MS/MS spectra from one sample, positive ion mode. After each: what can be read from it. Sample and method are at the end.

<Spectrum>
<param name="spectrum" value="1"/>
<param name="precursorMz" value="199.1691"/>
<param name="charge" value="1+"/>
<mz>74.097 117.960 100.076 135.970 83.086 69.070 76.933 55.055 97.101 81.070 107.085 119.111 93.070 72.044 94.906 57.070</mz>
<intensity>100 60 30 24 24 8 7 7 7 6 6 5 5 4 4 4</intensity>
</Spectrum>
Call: C12H23O2+; most likely C12H22O2 as [M+H]+. No structure assigned. Much of the strong signal is not assigned to this ion. Eluted at 8.4 min.

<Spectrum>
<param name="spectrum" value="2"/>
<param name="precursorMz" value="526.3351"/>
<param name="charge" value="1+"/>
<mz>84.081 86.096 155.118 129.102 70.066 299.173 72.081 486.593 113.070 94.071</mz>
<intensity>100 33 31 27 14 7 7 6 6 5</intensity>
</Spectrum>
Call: Small ions: 155.118 C8H15N2O+, 86.096 C5H12N+, 84.081 C5H10N+, 72.081 C4H10N+, 70.066 C4H8N+. Eluted at 2.7 min.

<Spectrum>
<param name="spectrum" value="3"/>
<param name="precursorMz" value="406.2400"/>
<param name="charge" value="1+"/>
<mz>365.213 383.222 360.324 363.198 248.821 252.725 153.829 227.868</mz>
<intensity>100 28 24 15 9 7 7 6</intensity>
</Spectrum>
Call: Formula candidates: C23H36NO3S+ 0.22. Eluted at 8.9 min.

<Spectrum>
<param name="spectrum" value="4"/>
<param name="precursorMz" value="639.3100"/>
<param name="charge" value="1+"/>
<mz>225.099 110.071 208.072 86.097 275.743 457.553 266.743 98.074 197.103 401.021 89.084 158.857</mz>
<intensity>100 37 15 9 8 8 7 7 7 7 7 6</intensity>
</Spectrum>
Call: Best ion formula, uncertain: C27H43N8O10+. Eluted at 2.2 min.
Assigned peaks: 86.097: C5H12N+ | 110.071: C5H8N3+ | 197.103: C8H13N4O2+ | 208.072: C9H10N3O3+ | 225.099: C9H13N4O3+

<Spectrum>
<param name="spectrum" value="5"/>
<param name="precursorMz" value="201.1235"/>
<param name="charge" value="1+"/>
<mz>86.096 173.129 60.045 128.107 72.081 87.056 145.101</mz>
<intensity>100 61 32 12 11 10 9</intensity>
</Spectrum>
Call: C9H17N2O3+; most likely C9H16N2O3 as [M+H]+. No structure assigned. Eluted at 3.1 min.
Assigned peaks: 60.045: C2H6NO+ | 72.081: C4H10N+ | 86.096: C5H12N+ | 87.056: C3H7N2O+ | 128.107: C7H14NO+ loss of C2H3NO2 | 173.129: C8H17N2O2+ loss of CO
Candidates for C9H16N2O3 [M+H]+, with the chance of each: Cyclo-(Ile-Ser), CCC(C)C1NC(=O)C(CO)NC1=O 21% | CC(C)CC1N=C(O)C(CO)N=C1O 19% | not listed 60%

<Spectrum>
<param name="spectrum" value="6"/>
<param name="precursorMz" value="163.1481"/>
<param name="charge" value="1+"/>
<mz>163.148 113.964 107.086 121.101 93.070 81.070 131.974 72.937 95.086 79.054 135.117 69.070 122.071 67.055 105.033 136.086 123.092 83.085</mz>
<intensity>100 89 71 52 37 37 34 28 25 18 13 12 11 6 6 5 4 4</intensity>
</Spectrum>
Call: The ion is C12H19+. Eluted at 8.3 min.
Assigned peaks: 67.055: C5H7+ loss of C7H12 | 69.070: C5H9+ loss of C7H10 | 79.054: C6H7+ loss of C6H12 | 81.070: C6H9+ loss of C6H10 | 83.085: C6H11+ loss of C6H8 | 93.070: C7H9+ loss of C5H10 | 95.086: C7H11+ loss of C5H8 | 107.086: C8H11+ loss of C4H8 | 121.101: C9H13+ loss of C3H6 | 135.117: C10H15+ loss of C2H4 | 163.148: C12H19+ precursor

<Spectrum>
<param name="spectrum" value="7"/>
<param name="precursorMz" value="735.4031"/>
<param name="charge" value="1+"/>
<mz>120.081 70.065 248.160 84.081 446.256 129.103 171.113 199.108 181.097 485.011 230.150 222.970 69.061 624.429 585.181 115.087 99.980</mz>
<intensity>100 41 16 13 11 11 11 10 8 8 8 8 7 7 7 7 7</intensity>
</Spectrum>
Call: Small ions: 171.113 C8H15N2O2+, 129.103 C6H13N2O+, 120.081 C8H10N+, 115.087 C5H11N2O+, 84.081 C5H10N+, 70.065 C4H8N+. Eluted at 2.1 min.

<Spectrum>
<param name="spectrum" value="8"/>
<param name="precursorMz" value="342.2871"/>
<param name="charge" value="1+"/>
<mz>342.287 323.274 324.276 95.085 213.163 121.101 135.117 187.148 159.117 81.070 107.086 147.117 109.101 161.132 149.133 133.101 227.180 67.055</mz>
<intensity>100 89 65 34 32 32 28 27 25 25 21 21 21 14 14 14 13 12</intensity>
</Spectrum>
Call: Best ion formula, uncertain: C24H37O+. The selected precursor is its M+1 isotope peak. Eluted at 6.6 min.

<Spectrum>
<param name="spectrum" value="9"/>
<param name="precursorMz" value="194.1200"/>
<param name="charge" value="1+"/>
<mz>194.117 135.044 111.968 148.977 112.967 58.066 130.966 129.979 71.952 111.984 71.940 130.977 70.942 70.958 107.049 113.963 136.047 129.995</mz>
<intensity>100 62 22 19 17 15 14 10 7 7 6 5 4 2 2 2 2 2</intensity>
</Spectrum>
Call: C11H16NO2+; most likely C11H15NO2 as [M+H]+. No structure assigned. Eluted at 8.2 min.

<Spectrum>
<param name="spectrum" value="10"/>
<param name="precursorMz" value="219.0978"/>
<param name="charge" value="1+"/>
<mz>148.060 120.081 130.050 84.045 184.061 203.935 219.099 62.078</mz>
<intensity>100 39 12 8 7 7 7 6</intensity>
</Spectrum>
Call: [M+H]+ of C8H14N2O5; probably Alanine glutamate, CC(N)C(=O)NC(CCC(=O)O)C(=O)O or a near isomer. A better scan would help confirm this. Eluted at 2.0 min.
Assigned peaks: 84.045: C4H6NO+ | 130.050: C5H8NO3+ loss of C3H7NO2 | 148.060: C5H10NO4+ loss of C3H5NO | 184.061: C8H10NO4+ loss of H2O + NH3 | 219.099: C8H15N2O5+ precursor
Candidates for C8H14N2O5 [M+H]+, with the chance of each: Alanine glutamate, CC(N)C(=O)NC(CCC(=O)O)C(=O)O 74% | not listed 26%

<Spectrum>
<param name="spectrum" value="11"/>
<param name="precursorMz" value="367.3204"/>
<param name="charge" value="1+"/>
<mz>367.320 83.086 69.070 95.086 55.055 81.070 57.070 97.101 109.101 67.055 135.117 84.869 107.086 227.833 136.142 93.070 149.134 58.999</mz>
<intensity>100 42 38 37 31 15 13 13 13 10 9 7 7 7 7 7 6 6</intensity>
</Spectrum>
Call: Probably MG 20:1, C23H44O4, as [M+H-H2O]+. Eluted at 7.4 min.
Assigned peaks: 55.055: C4H7+ | 57.070: C4H9+ | 67.055: C5H7+ | 69.070: C5H9+ | 81.070: C6H9+ | 83.086: C6H11+ | 93.070: C7H9+ | 95.086: C7H11+ | 97.101: C7H13+ | 107.086: C8H11+ | 109.101: C8H13+ | 135.117: C10H15+ | 367.320: C23H43O3+ precursor

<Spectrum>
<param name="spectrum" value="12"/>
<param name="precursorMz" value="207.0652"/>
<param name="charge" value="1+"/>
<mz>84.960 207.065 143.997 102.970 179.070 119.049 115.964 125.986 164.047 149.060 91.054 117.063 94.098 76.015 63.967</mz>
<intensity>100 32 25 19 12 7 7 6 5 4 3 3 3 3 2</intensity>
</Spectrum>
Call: Best ion formula, uncertain: C11H11O4+. Much of the strong signal is not assigned to this ion. Eluted at 4.7 min.

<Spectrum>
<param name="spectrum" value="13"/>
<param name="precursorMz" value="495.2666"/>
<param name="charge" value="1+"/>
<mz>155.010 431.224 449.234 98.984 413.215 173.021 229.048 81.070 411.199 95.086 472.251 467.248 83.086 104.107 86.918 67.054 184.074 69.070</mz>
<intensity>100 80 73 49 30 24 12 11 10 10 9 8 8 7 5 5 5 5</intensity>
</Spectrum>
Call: Small ions: 104.107 C5H14NO+, 95.086 C7H11+, 83.086 C6H11+, 81.070 C6H9+, 67.054 C5H7+. Eluted at 6.7 min.

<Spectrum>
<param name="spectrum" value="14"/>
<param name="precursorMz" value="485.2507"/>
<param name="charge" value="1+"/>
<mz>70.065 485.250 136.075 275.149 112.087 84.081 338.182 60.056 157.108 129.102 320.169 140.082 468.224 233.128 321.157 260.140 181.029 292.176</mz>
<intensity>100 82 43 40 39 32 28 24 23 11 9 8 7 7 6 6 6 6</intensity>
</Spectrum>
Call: [M+H]+ of C24H32N6O5; probably Arg-Tyr-Phe, NC(N)=NCCCC(N)C(=O)NC(Cc1ccc(O)cc1)C(=O)NC(Cc1ccccc1)C(=O)O or a near isomer. Eluted at 2.3 min.
Assigned peaks: 70.065: C4H8N+ | 84.081: C5H10N+ | 112.087: C5H10N3+ | 129.102: C6H13N2O+ | 136.075: C8H10NO+ | 140.082: C6H10N3O+ | 157.108: C6H13N4O+ | 233.128: C13H17N2O2+ | 260.140: C14H18N3O2+ | 292.176: C14H22N5O2+ | 338.182: C15H24N5O4+ | 468.224: C24H30N5O5+ loss of NH3 | 485.250: C24H33N6O5+ precursor
Candidates for C24H32N6O5 [M+H]+, with the chance of each: Arg-Tyr-Phe, NC(N)=NCCCC(N)C(=O)NC(Cc1ccc(O)cc1)C(=O)NC(Cc1ccccc1)C(=O)O 71% | not listed 29%

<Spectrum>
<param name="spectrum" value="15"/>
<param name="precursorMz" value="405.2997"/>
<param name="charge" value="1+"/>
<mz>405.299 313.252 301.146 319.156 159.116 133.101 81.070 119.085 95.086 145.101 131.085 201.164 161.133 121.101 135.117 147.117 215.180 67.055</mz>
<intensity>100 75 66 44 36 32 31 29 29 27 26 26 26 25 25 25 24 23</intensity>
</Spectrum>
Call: C25H41O4+; most likely C25H40O4 as [M+H]+. No structure assigned. Eluted at 7.5 min.
Assigned peaks: 67.055: C5H7+ | 81.070: C6H9+ | 95.086: C7H11+ | 119.085: C9H11+ | 121.101: C9H13+ | 131.085: C10H11+ | 133.101: C10H13+ | 135.117: C10H15+ | 145.101: C11H13+ | 147.117: C11H15+ | 159.116: C12H15+ | 161.133: C12H17+ | 201.164: C15H21+ | 215.180: C16H23+ | 313.252: C22H33O+ loss of C3H8O3 | 405.299: C25H41O4+ precursor

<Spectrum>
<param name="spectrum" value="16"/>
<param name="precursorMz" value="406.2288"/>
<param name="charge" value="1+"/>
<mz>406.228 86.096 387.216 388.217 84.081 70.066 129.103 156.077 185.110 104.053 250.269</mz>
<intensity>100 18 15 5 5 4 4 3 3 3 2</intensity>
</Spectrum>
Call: Small ions: 129.103 C6H13N2O+, 86.096 C5H12N+, 84.081 C5H10N+, 70.066 C4H8N+. Eluted at 2.9 min.

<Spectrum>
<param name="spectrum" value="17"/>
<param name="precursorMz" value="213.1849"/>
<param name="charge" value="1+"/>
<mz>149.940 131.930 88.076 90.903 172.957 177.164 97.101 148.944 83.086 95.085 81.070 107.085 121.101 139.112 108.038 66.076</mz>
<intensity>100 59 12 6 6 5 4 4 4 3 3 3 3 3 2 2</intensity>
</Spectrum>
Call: Reads as inorganic or metal-containing ion. Eluted at 8.4 min.

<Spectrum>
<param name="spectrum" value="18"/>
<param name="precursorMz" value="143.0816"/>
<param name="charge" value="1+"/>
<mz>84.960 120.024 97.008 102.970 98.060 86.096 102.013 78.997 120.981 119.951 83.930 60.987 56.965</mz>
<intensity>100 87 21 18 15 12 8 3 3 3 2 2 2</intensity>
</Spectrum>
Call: Best ion formula, uncertain: C6H11N2O2+. Much of the strong signal is not assigned to this ion. Eluted at 0.7 min.

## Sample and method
Organism or sample type: Rattus
Mass spectrometer: Q Exactive
Preparation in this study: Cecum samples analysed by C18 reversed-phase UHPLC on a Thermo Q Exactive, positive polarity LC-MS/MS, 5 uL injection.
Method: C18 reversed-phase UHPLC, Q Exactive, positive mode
Material: cecum
Dataset: SEED - Rat Cecum
